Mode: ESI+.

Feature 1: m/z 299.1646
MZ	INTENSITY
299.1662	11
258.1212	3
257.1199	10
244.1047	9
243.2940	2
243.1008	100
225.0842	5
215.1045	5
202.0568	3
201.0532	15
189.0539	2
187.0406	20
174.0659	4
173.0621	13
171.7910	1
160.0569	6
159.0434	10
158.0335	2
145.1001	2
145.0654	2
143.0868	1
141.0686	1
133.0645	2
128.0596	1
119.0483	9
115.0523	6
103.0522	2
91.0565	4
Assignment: Precursor loses C4H8 to 243.1008. Main product ions: 243.1008 C15H15O3+, 187.0406 C11H7O3+. [M+H]+ of C19H22O3; probably C=CC(C)(C)c1cc2cc(CC=C(C)C)c(O)cc2oc1=O or a near isomer. Likely class: Coumarins and derivatives. RT = 240 s.
Chance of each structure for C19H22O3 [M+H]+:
  C=CC(C)(C)c1cc2cc(CC=C(C)C)c(O)cc2oc1=O (0.43)
  Balsamiferone, CC(C)=CCc1cc2cc(CC=C(C)C)c(=O)oc2cc1O (0.05)
  not listed (0.52)

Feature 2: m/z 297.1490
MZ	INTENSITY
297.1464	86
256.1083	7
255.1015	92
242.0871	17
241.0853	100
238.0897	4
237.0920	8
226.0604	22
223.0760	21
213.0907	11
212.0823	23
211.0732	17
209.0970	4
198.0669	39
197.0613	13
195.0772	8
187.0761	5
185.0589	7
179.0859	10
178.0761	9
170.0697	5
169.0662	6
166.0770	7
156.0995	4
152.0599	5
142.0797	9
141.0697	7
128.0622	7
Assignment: Precursor loses C3H6 to 255.1015, C4H8 to 241.0853. Ion C19H21O3+, likely [M+H]+ of C19H20O3; structure open. RT = 255 s.
Chance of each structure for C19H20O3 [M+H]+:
  Dimethyl allyl xanthyletin, C=CC(C)(C)c1cc2cc3c(cc2oc1=O)OC(C)(C)C=C3 (0.09)
  exo-Dehydrochalepin, C=CC(C)(C)c1cc2cc3c(cc2oc1=O)OC(C(=C)C)C3 (0.04)
  not listed (0.87)

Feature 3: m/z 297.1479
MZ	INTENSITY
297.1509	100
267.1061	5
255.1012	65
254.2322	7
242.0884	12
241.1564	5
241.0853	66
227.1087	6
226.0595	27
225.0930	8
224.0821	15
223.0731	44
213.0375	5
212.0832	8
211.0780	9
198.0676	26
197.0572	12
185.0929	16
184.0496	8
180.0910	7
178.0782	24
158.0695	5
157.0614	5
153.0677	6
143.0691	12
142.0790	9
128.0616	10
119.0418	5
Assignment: Precursor loses C3H6 to 255.1012, C4H8 to 241.0853. Peaks explained: 255.1012 C16H15O3+, 241.0853 C15H13O3+, 223.0731 C15H11O2+, 143.0691 C7H11O3+. Tentative composition C19H21O3+. RT = 258 s.
Chance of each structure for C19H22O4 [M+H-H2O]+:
  C=CC(C)(C)c1cc2cc3c(cc2oc1=O)OC(C(C)(C)O)C3 (0.23)
  not listed (0.77)

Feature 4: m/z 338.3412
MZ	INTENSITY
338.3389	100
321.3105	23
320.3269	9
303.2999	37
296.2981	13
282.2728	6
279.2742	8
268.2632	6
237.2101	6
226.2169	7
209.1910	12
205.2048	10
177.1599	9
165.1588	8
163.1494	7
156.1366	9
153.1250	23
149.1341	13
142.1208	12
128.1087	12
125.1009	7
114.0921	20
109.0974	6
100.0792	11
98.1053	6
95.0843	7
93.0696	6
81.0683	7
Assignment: Tentative composition C22H44NO+. RT = 315 s

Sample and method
Mass spectrometer: Maxis II HD Bruker q-TOF
Preparation in this study: Pooled pure compounds per plate column, analysed by LC-ESI-MS/MS on a Maxis II HD Bruker q-TOF in positive mode with one LC method.
Material: 2-(4-hydroxyphenyl)acetic acid
Run type: standard
Title: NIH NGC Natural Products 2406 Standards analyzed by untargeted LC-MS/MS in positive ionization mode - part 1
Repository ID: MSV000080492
